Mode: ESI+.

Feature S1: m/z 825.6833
184.0839	100	C8H12N2O3+•
616.7753	1
630.8391	2
642.6799	2
684.8202	10
765.7173	8
766.7273	31
795.5575	2
796.5592	14
807.8404	23
Call: A weak lead: SM 43:3;O2, C48H93N2O6P, [M+H]+. A better scan would help confirm this. Confidence 0.68. Observed at 1379 s.

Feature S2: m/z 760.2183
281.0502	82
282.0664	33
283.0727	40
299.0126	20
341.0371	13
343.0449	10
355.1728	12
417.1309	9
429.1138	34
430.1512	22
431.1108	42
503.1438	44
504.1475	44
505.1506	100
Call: Likely siloxane background ion. A better scan would help confirm this. Confidence 0.93. Observed at 1380 s.

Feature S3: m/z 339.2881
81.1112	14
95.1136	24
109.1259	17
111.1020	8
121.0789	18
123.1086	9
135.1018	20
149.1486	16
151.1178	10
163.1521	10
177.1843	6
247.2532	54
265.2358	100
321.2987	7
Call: Tentative composition C21H39O3+. A better scan would help confirm this. Much of the strong signal is not assigned to this ion. Observed at 1406 s.

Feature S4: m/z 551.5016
95.0852	100	C7H11+
96.0885	4
97.1009	29	C7H13+
109.1010	75	C8H13+
111.1167	10	C8H15+
123.1168	39	C9H15+
125.1324	6	C9H17+
137.1325	19	C10H17+
151.1481	7	C11H19+
165.1638	5	C12H21+
221.2264	8	C16H29+
239.2369	37	C16H31O+
240.2403	3
551.5034	95	C35H67O4+ precursor
Call: Composition C35H67O4+; not identified further. Class: Glycerolipids. Confidence 1.00. Observed at 1399 s.

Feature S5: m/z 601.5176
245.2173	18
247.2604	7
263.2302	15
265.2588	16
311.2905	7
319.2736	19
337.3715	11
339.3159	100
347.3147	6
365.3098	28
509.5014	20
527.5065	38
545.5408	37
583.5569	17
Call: Tentative composition C39H69O4+. Much of the strong signal is not assigned to this ion. Observed at 1366 s.

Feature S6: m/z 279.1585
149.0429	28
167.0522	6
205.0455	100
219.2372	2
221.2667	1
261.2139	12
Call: Composition C16H23O4+; not identified further. A better scan would help confirm this. Much of the strong signal is not assigned to this ion. Observed at 1392 s.

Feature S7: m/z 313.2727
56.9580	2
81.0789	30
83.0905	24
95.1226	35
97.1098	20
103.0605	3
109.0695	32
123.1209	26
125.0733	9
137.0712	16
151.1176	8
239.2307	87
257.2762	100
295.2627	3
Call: Tentative composition C19H37O3+. A better scan would help confirm this. Much of the strong signal is not assigned to this ion. Observed at 1401 s.

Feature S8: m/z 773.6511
184.0510	100	C12H8O2+•
631.6027	6
632.6334	37	C42H82NO2+
755.7144	16
Call: Likely the lipid SM 39:1;O2 (C44H89N2O6P, [M+H]+). A better scan would help confirm this. Confidence 0.82. Observed at 1370 s.

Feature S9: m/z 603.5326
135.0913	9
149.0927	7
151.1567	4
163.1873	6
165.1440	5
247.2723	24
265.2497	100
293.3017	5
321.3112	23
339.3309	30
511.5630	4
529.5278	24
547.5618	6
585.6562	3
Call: Composition C39H71O4+; not identified further. A better scan would help confirm this. Much of the strong signal is not assigned to this ion. Observed at 1407 s.

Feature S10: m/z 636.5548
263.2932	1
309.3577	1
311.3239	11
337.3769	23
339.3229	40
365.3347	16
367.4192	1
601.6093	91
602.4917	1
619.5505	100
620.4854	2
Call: Tentative composition C39H74NO5+. Much of the strong signal is not assigned to this ion. Observed at 1365 s.

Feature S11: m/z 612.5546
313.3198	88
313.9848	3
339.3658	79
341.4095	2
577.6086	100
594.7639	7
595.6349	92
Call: Tentative composition C37H74NO5+. A better scan would help confirm this. Much of the strong signal is not assigned to this ion. Observed at 1403 s.

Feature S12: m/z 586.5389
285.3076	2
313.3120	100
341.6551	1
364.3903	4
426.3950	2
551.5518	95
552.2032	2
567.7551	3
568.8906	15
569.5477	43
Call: Likely inorganic or metal-containing ion. Confidence 0.80. Observed at 1401 s.

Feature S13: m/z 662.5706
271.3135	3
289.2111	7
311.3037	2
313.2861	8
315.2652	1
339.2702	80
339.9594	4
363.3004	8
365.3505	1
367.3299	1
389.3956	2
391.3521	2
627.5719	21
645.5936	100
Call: Tentative composition C41H76NO5+. A better scan would help confirm this. Much of the strong signal is not assigned to this ion. Observed at 1393 s.

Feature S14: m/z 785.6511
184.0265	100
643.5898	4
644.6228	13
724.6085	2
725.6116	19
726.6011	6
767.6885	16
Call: Tentative composition C45H90N2O6P+. Observed at 1361 s.

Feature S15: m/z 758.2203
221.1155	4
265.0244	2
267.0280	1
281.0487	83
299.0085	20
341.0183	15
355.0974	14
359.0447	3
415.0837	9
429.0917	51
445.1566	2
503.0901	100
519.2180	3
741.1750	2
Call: Likely siloxane background ion. A better scan would help confirm this. Confidence 0.93. Observed at 1380 s.

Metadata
Source: Homo sapiens
Instrument: LTQ Orbitrap Velos
Study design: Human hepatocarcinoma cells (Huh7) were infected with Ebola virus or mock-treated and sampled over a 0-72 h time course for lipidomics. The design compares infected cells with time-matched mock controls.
Run details: method: lipidomics LC-MS/MS positive mode, LTQ Orbitrap Velos; material: hepatocarcinoma cell line cells; extract: chloroform/methanol lipid phase (MPLEx); treatment: mock infection (no virus); time: 72 h
Data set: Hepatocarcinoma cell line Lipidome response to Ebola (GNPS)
Keywords: omics, lipidomics, Ebola
Repository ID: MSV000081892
